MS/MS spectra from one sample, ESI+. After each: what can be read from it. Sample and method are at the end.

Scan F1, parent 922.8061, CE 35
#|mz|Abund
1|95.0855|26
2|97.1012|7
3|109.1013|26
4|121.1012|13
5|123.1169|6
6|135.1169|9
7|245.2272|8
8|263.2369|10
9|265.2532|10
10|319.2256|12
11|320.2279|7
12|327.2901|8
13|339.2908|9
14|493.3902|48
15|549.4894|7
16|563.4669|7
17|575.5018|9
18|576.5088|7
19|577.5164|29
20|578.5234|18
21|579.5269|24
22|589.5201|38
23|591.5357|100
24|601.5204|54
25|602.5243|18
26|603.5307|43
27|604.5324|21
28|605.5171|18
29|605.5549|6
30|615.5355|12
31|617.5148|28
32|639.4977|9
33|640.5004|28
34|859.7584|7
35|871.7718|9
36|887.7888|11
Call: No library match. No confident formula. By mass alone: 123.1169 C9H15+, 109.1013 C8H13+, 97.1012 C7H13+, 95.0855 C7H11+. The spectrum may be mixed. Retention time: 655 s.

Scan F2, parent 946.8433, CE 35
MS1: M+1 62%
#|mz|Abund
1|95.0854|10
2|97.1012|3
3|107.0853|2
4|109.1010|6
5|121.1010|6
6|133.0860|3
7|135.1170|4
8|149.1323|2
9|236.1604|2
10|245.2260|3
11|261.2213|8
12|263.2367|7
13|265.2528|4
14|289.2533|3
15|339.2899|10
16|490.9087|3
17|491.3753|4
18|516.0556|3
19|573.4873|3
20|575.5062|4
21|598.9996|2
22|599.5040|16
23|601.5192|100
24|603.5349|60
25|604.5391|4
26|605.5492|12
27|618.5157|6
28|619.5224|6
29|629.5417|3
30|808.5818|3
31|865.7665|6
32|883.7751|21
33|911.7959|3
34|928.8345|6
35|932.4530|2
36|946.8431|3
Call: Ion C59H112NO7+, likely [M+NH4]+ of C59H108O7; structure open. Retention time: 656 s.
Peak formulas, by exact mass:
  95.0854: C7H11+
  109.1010: C8H13+
  261.2213: C18H29O+
  263.2367: C18H31O+
  265.2528: C18H33O+
  339.2899: C21H39O3+
  601.5192: C39H69O4+
  603.5349: C39H71O4+
  605.5492: C39H73O4+
  865.7665: C57H101O5+ loss of C2H11NO2
  883.7751: C57H103O6+ loss of C2H9NO
  928.8345: C59H110NO6+ loss of H2O
  946.8431: C59H112NO7+ (precursor)

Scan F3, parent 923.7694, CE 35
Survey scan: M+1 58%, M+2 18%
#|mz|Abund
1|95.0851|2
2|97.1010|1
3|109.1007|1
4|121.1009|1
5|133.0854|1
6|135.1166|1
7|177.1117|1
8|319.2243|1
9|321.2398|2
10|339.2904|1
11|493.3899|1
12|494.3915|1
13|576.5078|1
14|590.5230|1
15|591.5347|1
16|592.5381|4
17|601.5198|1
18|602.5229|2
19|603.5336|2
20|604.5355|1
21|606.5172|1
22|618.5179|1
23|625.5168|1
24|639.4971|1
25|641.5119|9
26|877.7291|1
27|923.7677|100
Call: Ion formula probably C57H104NaO7+. Retention time: 656 s.
Peak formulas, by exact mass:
  95.0851: C7H11+
  97.1010: C7H13+
  109.1007: C8H13+
  319.2243: C18H32NaO3+
  321.2398: C18H34NaO3+
  339.2904: C21H39O3+
  493.3899: C30H53O5+
  494.3915: C37H50+•
  591.5347: C38H71O4+
  601.5198: C39H69O4+
  639.4971: C39H68NaO5+
  923.7677: C57H104NaO7+ (precursor)

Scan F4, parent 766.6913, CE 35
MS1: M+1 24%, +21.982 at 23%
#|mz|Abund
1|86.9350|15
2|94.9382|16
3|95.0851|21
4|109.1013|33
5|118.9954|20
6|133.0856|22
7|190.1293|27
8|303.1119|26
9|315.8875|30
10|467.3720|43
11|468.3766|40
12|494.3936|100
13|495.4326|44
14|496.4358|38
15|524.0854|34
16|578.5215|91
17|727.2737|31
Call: Ion formula probably C47H92NO6+. A better scan would help confirm this. Retention time: 656 s.

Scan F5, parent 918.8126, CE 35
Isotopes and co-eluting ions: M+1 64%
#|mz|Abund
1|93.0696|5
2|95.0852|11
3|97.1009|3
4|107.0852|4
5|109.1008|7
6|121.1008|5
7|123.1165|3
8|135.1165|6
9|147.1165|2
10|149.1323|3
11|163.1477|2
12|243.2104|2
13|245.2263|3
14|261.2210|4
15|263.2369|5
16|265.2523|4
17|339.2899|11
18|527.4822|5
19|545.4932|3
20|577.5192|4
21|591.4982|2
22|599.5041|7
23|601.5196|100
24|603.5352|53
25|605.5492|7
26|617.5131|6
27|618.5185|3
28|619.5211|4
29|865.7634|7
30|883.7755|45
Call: Ion C57H108NO7+, likely [M+NH4]+ of C57H104O7; structure open. Class: Glycerolipids. Retention time: 656 s.
Peak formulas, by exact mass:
  93.0696: C7H9+
  95.0852: C7H11+
  109.1008: C8H13+
  263.2369: C18H31O+
  265.2523: C18H33O+
  339.2899: C21H39O3+
  527.4822: C36H63O2+
  577.5192: C37H69O4+
  601.5196: C39H69O4+
  603.5352: C39H71O4+
  605.5492: C39H73O4+
  617.5131: C39H69O5+
  865.7634: C57H101O5+ loss of 2 H2O + NH3
  883.7755: C57H103O6+ loss of H2O + NH3

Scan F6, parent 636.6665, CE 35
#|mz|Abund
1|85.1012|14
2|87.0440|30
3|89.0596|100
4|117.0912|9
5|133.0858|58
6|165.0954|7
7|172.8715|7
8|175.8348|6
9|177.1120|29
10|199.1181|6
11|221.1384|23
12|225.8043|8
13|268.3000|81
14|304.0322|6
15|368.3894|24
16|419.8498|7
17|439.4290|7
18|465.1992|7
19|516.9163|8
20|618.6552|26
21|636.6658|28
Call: Ion formula probably C42H86NO2+. A better scan would help confirm this. Retention time: 657 s.
Chance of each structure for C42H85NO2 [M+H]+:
  N-[(2S,3R)-3-hydroxyoctadecan-2-yl]tetracosanamide, CCCCCCCCCCCCCCCCCCCCCCCC(=O)NC(C)C(O)CCCCCCCCCCCCCCC (0.09)
  N-(1-hydroxyoctadecan-2-yl)tetracosanamide, CCCCCCCCCCCCCCCCCCCCCCCC(=O)NC(CO)CCCCCCCCCCCCCCCC (0.08)
  not listed (0.83)
Peak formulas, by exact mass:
  85.1012: C6H13+
  87.0440: C4H7O2+
  117.0912: C6H13O2+
  268.3000: C18H38N+
  368.3894: C24H50NO+
  618.6552: C42H84NO+ loss of H2O
  636.6658: C42H86NO2+ (precursor)

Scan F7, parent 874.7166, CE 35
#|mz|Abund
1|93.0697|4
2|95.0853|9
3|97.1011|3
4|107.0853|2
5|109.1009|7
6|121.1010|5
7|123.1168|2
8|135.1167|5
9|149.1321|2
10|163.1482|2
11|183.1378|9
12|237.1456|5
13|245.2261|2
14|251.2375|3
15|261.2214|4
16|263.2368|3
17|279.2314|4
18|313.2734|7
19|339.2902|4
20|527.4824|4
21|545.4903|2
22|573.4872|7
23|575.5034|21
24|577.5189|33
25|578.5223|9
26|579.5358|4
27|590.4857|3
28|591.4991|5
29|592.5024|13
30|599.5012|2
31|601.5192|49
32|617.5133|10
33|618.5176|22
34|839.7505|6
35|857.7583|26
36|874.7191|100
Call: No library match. No confident formula. By mass alone: 109.1009 C8H13+, 97.1011 C7H13+, 95.0853 C7H11+, 93.0697 C7H9+. Retention time: 657 s.

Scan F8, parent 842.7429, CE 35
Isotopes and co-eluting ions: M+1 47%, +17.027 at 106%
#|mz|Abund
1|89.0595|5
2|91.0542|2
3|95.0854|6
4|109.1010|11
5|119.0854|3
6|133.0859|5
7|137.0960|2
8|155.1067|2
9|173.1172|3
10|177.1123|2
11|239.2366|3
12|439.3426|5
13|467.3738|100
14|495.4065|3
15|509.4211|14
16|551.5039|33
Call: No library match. No confident formula. By mass alone: 109.1010 C8H13+, 95.0854 C7H11+. Retention time: 658 s.

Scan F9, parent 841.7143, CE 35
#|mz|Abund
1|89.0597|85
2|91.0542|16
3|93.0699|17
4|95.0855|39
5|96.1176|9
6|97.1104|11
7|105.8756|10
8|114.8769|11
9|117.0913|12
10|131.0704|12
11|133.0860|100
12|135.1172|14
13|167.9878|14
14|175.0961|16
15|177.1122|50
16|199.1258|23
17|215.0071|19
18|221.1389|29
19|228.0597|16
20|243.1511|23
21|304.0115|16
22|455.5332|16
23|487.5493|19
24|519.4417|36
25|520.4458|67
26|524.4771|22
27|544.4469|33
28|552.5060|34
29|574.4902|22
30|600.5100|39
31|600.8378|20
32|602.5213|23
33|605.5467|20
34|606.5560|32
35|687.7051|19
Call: Ion formula probably C53H94NO6+. Retention time: 658 s.

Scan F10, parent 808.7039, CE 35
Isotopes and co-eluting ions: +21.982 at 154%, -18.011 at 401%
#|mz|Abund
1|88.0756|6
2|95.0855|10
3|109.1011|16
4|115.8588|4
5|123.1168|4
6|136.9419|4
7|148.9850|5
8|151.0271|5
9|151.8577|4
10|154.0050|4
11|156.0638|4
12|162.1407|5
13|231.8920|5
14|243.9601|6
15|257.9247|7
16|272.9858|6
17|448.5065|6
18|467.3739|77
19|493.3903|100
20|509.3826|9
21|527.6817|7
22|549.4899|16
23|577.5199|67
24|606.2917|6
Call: Ion formula probably C49H94NO7+. Retention time: 658 s.
Peak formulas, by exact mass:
  95.0855: C7H11+
  109.1011: C8H13+
  123.1168: C9H15+
  467.3739: C28H51O5+
  493.3903: C30H53O5+
  509.3826: C30H53O6+
  549.4899: C35H65O4+
  577.5199: C37H69O4+

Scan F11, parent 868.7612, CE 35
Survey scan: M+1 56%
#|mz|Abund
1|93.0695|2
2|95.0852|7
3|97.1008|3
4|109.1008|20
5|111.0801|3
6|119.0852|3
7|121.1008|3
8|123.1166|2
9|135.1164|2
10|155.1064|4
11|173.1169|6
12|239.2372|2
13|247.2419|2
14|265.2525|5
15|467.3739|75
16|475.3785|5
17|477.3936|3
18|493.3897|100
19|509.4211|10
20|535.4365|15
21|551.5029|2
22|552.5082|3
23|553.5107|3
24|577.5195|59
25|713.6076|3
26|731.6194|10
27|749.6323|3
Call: Ion formula probably C52H102NO8+. This ion alone may not settle the call. Retention time: 659 s.
Peak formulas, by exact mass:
  95.0852: C7H11+
  109.1008: C8H13+
  173.1169: C9H17O3+
  265.2525: C18H33O+
  467.3739: C28H51O5+
  475.3785: C30H51O4+
  509.4211: C31H57O5+
  577.5195: C37H69O4+

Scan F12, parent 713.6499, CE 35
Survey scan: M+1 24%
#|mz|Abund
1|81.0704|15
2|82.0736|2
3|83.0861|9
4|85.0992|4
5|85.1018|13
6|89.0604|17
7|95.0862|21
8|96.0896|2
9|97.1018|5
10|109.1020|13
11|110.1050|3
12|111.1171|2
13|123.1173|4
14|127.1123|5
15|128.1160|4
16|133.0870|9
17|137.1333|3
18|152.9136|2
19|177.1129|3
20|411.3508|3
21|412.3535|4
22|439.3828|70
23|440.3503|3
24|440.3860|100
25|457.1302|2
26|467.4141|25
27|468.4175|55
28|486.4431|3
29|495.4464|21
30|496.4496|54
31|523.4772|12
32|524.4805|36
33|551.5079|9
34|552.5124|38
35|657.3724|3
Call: Ion formula probably C43H86NO6+. Retention time: 659 s.

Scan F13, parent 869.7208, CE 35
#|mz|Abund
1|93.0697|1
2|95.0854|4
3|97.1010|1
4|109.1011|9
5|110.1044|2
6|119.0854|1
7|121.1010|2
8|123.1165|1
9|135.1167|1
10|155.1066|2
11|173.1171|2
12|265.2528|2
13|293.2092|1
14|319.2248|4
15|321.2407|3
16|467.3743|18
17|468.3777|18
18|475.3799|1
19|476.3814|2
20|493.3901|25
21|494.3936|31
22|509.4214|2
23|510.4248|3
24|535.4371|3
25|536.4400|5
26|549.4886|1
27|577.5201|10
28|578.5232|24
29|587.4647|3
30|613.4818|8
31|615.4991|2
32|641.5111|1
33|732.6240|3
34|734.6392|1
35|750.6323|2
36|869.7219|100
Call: Ion formula probably C53H98NaO7+. The spectrum may be mixed. Retention time: 660 s.
Peak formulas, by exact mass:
  95.0854: C7H11+
  97.1010: C7H13+
  109.1011: C8H13+
  119.0854: C9H11+
  123.1165: C9H15+
  155.1066: C9H15O2+
  173.1171: C9H17O3+
  265.2528: C18H33O+
  319.2248: C18H32NaO3+
  321.2407: C18H34NaO3+
  467.3743: C28H51O5+
  475.3799: C30H51O4+
  493.3901: C30H53O5+
  509.4214: C31H57O5+
  535.4371: C33H59O5+
  577.5201: C37H69O4+
  613.4818: C37H66NaO5+
  615.4991: C39H67O5+
  641.5111: C39H70NaO5+
  869.7219: C53H98NaO7+ (precursor)

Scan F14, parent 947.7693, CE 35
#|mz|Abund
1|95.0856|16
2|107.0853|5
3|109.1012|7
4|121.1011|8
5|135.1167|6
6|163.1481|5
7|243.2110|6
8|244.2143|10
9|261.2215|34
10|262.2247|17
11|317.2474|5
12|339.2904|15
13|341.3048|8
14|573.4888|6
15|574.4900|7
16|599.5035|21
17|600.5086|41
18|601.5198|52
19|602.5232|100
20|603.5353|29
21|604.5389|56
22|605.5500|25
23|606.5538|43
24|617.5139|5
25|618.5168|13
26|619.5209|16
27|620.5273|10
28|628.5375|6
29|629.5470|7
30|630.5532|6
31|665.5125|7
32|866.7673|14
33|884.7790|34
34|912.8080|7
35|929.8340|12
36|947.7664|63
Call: Ion formula probably C59H104NaO7+. Retention time: 660 s.
Peak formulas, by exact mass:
  95.0856: C7H11+
  107.0853: C8H11+
  109.1012: C8H13+
  163.1481: C12H19+
  243.2110: C18H27+
  261.2215: C18H29O+
  317.2474: C21H33O2+
  339.2904: C21H39O3+
  341.3048: C21H41O3+
  573.4888: C37H65O4+
  599.5035: C39H67O4+
  601.5198: C39H69O4+
  603.5353: C39H71O4+
  629.5470: C39H74NaO4+
  947.7664: C59H104NaO7+ (precursor)

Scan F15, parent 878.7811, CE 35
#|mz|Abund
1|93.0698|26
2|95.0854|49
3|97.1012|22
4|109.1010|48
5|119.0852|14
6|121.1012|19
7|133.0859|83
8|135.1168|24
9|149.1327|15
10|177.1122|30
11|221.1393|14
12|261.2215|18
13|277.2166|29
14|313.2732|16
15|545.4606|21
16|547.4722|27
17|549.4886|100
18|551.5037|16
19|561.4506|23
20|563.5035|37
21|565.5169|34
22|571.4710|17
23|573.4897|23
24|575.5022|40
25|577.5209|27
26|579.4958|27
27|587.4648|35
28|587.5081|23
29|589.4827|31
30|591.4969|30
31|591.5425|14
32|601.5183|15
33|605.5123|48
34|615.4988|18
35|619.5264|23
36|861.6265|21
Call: Ion formula probably C54H104NO7+. Retention time: 661 s.
Peak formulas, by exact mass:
  93.0698: C7H9+
  95.0854: C7H11+
  97.1012: C7H13+
  109.1010: C8H13+
  119.0852: C9H11+
  149.1327: C11H17+
  261.2215: C18H29O+
  277.2166: C18H29O2+
  313.2732: C19H37O3+
  547.4722: C35H63O4+
  549.4886: C35H65O4+
  551.5037: C35H67O4+
  563.5035: C36H67O4+
  565.5169: C36H69O4+
  575.5022: C37H67O4+
  577.5209: C37H69O4+
  579.4958: C36H67O5+
  591.4969: C37H67O5+
  605.5123: C38H69O5+

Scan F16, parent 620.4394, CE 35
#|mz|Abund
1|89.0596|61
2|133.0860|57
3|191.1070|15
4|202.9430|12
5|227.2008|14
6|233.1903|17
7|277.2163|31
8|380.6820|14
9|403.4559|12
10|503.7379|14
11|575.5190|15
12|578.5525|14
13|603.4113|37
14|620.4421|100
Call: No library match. Candidate ion formulas, none certain: C32H62NO10+ (score 0.45, explains 64%). Precursor loses NH3 to 603.4113. By mass alone: 89.0596 C4H9O2+. Often a marker: 89.0596 (polyethylene glycol unit); isomers are possible. Retention time: 661 s.

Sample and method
Source: Homo sapiens
Mass spectrometer: Obitrap ID-X Tribrid
Material: tibial bone
Clinical group: deceased body donor
Decomposition stage: Fresh
Time: 2-10 days (fresh, pre-placement)
Method: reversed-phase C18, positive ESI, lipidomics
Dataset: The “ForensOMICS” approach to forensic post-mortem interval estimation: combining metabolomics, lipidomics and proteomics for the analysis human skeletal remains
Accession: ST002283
